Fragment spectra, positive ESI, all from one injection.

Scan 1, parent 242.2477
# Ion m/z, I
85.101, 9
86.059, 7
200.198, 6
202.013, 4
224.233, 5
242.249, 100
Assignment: C15H32NO+; most likely C15H31NO as [M+H]+. No structure assigned. Confidence 0.80. Retention 7.6 min.
Annotated peaks: 242.249 C15H32NO+ (precursor) | 86.059 C4H8NO+ | 85.101 C6H13+
Structure candidates for C15H31NO [M+H]+, most likely first: N-propyldodecanamide, CCCCCCCCCCCC(=O)NCCC, p=0.07 | none of these, p=0.93

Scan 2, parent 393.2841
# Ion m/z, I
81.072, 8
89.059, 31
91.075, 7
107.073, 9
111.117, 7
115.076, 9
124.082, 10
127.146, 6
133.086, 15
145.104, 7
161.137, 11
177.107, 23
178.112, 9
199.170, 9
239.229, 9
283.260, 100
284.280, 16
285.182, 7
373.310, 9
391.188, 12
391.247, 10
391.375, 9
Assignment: Tentative composition C20H41O7+. Confidence 0.55. Retention 7.4 min.
Annotated peaks: 283.260 C18H35O2+ | 133.086 C6H13O3+ | 127.146 C9H19+ | 111.117 C8H15+ | 91.075 C4H11O2+ | 89.059 C4H9O2+
Structure candidates for C20H40O7 [M+H]+, most likely first: CCCCCCCCCC(=O)OCCOCCOCCOCCOCCO, p=0.06 | CCCCCCC=COCCOCCOCCOCCOCCOCCO, p=0.05 | CCCCCCCCOCCOCCOCCOCCOCCOC(C)=O, p=0.04 | none of these, p=0.85

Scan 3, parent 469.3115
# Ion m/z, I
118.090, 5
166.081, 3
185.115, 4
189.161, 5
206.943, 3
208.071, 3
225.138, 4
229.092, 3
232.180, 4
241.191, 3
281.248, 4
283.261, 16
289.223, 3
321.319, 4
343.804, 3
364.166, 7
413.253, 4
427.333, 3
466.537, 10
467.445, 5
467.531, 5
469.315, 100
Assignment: Tentative composition C26H45O7+. A better scan would help confirm this. Retention 7.5 min.

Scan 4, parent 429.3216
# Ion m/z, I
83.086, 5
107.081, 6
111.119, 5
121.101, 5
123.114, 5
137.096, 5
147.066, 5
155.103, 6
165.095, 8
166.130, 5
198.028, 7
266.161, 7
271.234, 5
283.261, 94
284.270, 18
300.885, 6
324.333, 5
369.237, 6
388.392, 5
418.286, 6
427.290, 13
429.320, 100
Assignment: Tentative composition C24H45O6+. Confidence 0.53. Retention 7.5 min.
Annotated peaks: 429.320 C24H45O6+ (precursor) | 283.261 C18H35O2+ | 137.096 C9H13O+ | 121.101 C9H13+ | 83.086 C6H11+

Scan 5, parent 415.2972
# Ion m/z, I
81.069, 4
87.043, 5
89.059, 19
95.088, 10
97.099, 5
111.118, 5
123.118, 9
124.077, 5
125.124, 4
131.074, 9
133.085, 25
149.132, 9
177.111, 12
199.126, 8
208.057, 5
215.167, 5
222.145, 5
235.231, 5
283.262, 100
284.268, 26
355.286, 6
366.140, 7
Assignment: Small ions: 149.132 C11H17+, 123.118 C9H15+, 89.059 C4H9O2+. Commonly read as 89.059 (polyethylene glycol unit), though other structures fit. No formula scored well. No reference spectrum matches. Retention 7.4 min.

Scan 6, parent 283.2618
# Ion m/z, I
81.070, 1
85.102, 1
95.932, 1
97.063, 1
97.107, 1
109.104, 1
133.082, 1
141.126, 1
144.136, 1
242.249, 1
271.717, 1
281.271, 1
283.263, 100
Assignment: Tentative composition C18H35O2+. A better scan would help confirm this. Retention 7.5 min.

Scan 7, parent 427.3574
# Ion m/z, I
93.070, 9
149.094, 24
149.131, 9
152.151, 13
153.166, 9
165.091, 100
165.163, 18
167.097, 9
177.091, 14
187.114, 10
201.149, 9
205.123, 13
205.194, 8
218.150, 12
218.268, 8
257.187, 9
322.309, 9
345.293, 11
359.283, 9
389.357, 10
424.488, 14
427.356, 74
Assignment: C29H47O2+; most likely C29H46O2 as [M+H]+. No structure assigned. Likely class: Prenol lipids. Confidence 0.76. Retention 7.4 min.
Annotated peaks: 427.356 C29H47O2+ (precursor) | 257.187 C18H25O+ | 205.194 C15H25+ | 205.123 C13H17O2+ | 177.091 C11H13O2+ | 165.163 C12H21+ | 165.091 C10H13O2+ | 149.131 C11H17+ | 93.070 C7H9+
Structure candidates for C29H46O2 [M+H]+, most likely first: CC(C)=CCCC(C)=CCCC(C)CCCC1(C)CCc2c(C)c(O)c(C)c(C)c2O1, p=0.24 | none of these, p=0.76

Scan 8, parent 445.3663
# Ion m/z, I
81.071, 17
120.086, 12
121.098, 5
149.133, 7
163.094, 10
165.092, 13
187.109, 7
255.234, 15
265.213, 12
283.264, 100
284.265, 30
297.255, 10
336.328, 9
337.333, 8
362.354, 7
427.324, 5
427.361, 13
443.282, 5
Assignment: The ion is C29H49O3+. A better scan would help confirm this. Confidence 0.92. Retention 7.5 min.
Annotated peaks: 297.255 C22H33+ | 283.264 C18H35O2+ | 165.092 C10H13O2+

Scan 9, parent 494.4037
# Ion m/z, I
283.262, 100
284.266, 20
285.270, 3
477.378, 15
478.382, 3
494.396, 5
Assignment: The ion is C26H56NO7+. Some main peaks are unassigned, so the spectrum may be mixed. Retention 7.5 min.

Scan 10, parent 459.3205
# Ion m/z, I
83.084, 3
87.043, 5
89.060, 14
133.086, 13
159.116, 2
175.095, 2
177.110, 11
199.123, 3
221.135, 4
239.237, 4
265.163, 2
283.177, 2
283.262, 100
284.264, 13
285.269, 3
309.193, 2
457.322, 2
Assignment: Tentative composition C27H43N2O4+. A better scan would help confirm this. Confidence 0.69. Retention 7.4 min.
Annotated peaks: 283.262 C18H35O2+ | 239.237 C16H31O+ | 87.043 C4H7O2+

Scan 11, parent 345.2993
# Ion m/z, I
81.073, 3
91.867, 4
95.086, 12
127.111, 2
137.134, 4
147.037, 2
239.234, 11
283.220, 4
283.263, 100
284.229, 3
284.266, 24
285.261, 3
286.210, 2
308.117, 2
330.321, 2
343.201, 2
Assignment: Tentatively 2-(2-hydroxyethoxy)ethyl hexadecanoate, CCCCCCCCCCCCCCCC(=O)OCCOCCO or a related isomer (C20H40O4, [M+H]+). Likely class: Fatty Acyls. A better scan would help confirm this. Confidence 0.61. Retention 7.6 min.
Annotated peaks: 283.263 C18H35O2+ (C2H6O2 lost) | 239.234 C16H31O+ | 95.086 C7H11+
Structure candidates for C20H40O4 [M+H]+, most likely first: 2-(2-hydroxyethoxy)ethyl hexadecanoate, CCCCCCCCCCCCCCCC(=O)OCCOCCO, p=0.61 | none of these, p=0.39

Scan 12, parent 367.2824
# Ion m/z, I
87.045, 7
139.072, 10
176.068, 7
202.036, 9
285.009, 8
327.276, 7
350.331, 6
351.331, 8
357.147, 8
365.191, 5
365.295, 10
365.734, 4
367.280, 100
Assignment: Tentative composition C20H40NaO4+. A better scan would help confirm this. Retention 7.6 min.

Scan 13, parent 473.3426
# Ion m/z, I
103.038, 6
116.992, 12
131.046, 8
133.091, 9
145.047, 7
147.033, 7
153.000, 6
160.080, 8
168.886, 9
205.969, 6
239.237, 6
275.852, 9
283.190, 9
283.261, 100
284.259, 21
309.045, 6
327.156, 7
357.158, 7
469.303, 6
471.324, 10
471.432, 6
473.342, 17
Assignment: Tentative composition C26H49O7+. A better scan would help confirm this. Confidence 0.75. Retention 7.5 min.
Annotated peaks: 473.342 C26H49O7+ (precursor) | 283.261 C18H35O2+ | 283.190 C16H27O4+ | 239.237 C16H31O+ | 103.038 C4H7O3+
Structure candidates for C26H48O7 [M+H]+, most likely first: 6-[2-(2-hexadecanoyloxyethoxy)ethoxy]-6-oxohexanoic acid, CCCCCCCCCCCCCCCC(=O)OCCOCCOC(=O)CCCCC(=O)O (in silico), p=0.06 | bkos#36, CC1OC(OCCCCCCCCCCCCCCCCCC(=O)CC(=O)O)C(O)CC1O, p=0.04 | none of these, p=0.90

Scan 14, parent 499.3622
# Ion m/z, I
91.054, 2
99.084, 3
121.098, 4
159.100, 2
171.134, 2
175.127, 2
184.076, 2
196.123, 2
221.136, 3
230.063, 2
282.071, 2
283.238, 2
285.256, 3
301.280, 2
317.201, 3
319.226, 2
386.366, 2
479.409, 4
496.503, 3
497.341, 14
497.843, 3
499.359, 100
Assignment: The ion is C26H52NaO7+. This ion alone may not settle the call. Retention 7.5 min.

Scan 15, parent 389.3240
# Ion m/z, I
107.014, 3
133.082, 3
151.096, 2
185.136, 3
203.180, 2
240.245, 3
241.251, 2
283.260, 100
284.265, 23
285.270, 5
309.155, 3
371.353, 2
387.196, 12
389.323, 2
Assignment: Tentative formulas, best first: C22H45O5+ (45% of fragment height). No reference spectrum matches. Retention 7.6 min.

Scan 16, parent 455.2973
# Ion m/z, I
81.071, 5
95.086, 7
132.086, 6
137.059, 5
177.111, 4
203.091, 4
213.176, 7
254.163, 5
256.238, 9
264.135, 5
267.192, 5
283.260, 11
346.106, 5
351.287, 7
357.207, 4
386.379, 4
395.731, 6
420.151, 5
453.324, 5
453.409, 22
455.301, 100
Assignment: Small ions: 95.086 C7H11+, 81.071 C6H9+. No formula scored well. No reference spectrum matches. Retention 7.4 min.

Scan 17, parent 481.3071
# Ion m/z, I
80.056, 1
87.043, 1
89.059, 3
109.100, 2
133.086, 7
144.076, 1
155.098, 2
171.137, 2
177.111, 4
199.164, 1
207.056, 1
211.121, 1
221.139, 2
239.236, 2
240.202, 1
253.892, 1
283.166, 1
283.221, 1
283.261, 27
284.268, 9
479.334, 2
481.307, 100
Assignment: Small ions: 133.086 C6H13O3+, 89.059 C4H9O2+, 87.043 C4H7O2+. Commonly read as 133.086 (polyethylene glycol unit), though other structures fit. No formula scored well. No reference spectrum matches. Retention 7.4 min.

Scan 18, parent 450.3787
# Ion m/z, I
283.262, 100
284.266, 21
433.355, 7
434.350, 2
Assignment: The ion is C24H52NO6+. Some main peaks are unassigned, so the spectrum may be mixed. Retention 7.6 min.

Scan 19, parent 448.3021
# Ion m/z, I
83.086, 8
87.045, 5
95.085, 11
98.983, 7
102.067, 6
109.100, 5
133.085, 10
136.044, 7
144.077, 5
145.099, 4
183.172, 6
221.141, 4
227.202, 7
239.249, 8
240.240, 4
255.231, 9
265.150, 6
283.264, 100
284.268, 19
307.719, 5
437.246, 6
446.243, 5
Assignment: Tentative composition C26H42NO5+. A better scan would help confirm this. Confidence 0.81. Retention 7.4 min.
Annotated peaks: 283.264 C18H35O2+ | 255.231 C16H31O2+ | 109.100 C8H13+ | 95.085 C7H11+ | 83.086 C6H11+

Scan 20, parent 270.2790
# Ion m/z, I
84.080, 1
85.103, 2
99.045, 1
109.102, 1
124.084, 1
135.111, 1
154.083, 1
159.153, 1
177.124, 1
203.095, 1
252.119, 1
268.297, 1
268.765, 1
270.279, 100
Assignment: Tentative composition C17H36NO+. Retention 7.6 min.

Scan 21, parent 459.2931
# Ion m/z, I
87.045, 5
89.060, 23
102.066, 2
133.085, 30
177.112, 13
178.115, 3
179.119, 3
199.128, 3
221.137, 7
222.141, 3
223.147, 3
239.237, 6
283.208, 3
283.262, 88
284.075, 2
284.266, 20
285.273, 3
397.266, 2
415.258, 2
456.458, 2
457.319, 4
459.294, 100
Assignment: Tentative composition C24H43O8+. A better scan would help confirm this. Confidence 0.78. Retention 7.4 min.
Annotated peaks: 459.294 C24H43O8+ (precursor) | 283.262 C18H35O2+ | 239.237 C16H31O+ | 221.137 C10H21O5+ | 177.112 C8H17O4+ | 133.085 C6H13O3+ | 89.060 C4H9O2+ | 87.045 C4H7O2+

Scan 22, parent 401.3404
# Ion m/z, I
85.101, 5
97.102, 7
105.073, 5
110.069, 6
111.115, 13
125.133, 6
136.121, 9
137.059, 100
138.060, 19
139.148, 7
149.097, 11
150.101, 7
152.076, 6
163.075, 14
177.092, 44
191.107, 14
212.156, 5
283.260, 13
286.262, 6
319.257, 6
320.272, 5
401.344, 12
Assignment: The ion is C27H45O2+. A better scan would help confirm this. Confidence 0.94. Retention 7.5 min.
Annotated peaks: 401.344 C27H45O2+ (precursor) | 191.107 C12H15O2+ | 163.075 C10H11O2+ | 139.148 C10H19+ | 137.059 C8H9O2+ | 125.133 C9H17+ | 97.102 C7H13+ | 85.101 C6H13+
Structure candidates for C27H44O2 [M+H]+, most likely first: 2,8-dimethyl-2-(4,8,12-trimethyltridecyl)chromen-6-ol, Cc1cc(O)cc2c1OC(C)(CCCC(C)CCCC(C)CCCC(C)C)C=C2, p=0.16 | CC(=CCCC(C)CCCC1(C)CCc2cc(O)cc(C)c2O1)CCCC(C)C, p=0.09 | CC(=CCCC1(C)CCc2cc(O)cc(C)c2O1)CCCC(C)CCCC(C)C, p=0.06 | CC(C)=CCCC(C)CCCC(C)CCCC1(C)CCc2cc(O)cc(C)c2O1, p=0.04 | none of these, p=0.65

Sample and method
Organism: Homo sapiens
Instrument: maXis
Study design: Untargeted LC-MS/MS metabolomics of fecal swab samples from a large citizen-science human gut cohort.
Material: feces
Extract: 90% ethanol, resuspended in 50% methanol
Clinical group: unhealthy (not otherwise specified)
Data set: AmericanGut3K dataset
